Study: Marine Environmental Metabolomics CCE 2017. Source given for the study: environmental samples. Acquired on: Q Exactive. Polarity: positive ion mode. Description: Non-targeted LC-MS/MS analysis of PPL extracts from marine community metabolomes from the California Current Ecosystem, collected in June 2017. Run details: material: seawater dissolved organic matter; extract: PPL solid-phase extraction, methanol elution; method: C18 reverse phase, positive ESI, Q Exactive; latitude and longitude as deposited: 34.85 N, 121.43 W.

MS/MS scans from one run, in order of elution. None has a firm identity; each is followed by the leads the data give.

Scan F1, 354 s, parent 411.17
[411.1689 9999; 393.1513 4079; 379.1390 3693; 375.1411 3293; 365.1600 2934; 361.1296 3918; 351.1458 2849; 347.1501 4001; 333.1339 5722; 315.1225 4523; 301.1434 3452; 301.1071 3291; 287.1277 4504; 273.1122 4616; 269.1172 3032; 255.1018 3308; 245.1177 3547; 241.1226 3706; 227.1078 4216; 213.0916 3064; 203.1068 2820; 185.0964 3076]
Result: Reads as calcium adduct ion (CaC16H34NO6Cl+).

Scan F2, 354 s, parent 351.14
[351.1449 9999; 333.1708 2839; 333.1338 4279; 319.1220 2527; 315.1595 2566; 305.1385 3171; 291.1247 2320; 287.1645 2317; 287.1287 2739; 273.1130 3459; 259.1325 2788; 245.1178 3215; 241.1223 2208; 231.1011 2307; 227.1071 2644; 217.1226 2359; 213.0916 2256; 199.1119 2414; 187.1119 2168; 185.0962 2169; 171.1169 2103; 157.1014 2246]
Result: Reads as calcium adduct ion (CaC18H28O2Cl+).

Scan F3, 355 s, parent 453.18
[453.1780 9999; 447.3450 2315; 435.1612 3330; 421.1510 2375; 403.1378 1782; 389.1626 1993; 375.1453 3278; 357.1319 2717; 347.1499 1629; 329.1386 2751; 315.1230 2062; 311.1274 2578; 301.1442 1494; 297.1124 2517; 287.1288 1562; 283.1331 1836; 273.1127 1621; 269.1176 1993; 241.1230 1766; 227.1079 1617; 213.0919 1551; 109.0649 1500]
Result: Reads as metal adduct ion.

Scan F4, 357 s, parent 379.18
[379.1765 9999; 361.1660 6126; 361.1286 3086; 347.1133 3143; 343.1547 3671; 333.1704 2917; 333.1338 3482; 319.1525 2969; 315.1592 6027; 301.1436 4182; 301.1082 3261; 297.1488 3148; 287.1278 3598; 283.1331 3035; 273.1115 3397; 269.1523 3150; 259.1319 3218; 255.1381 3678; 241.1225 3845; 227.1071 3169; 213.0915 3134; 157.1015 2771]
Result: Reads as calcium adduct ion (CaC16H34NO4Cl+).

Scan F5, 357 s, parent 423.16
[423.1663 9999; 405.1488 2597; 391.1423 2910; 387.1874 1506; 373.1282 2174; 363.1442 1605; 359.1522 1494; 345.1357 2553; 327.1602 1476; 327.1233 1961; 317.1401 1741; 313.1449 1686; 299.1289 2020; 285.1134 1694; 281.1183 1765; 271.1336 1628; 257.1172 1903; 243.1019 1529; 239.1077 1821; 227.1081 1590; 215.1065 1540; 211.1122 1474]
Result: Reads as calcium adduct ion (CaC16H33NO7S+). A better scan would help confirm this.

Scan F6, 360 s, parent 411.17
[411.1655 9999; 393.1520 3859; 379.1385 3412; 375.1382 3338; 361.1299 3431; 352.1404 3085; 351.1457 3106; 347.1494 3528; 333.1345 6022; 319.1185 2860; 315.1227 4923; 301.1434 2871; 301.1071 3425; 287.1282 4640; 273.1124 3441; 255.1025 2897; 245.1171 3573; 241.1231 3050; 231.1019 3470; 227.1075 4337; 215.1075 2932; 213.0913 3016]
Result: Reads as calcium adduct ion (CaC16H34NO6Cl+).

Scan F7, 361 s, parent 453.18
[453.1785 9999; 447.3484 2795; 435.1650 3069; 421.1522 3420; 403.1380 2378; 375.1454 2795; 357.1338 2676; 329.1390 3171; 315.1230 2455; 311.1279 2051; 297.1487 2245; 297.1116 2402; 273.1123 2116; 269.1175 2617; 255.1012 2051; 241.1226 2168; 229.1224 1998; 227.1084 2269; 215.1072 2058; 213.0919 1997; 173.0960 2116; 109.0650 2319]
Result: Reads as metal adduct ion.

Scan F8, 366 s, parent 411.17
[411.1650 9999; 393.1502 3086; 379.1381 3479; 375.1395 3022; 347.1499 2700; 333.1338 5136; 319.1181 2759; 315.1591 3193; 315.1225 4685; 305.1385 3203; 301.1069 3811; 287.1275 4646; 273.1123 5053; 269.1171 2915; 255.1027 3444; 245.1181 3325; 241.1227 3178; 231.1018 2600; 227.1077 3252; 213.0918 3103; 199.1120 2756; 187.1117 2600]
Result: Reads as calcium adduct ion (CaC16H34NO6Cl+).
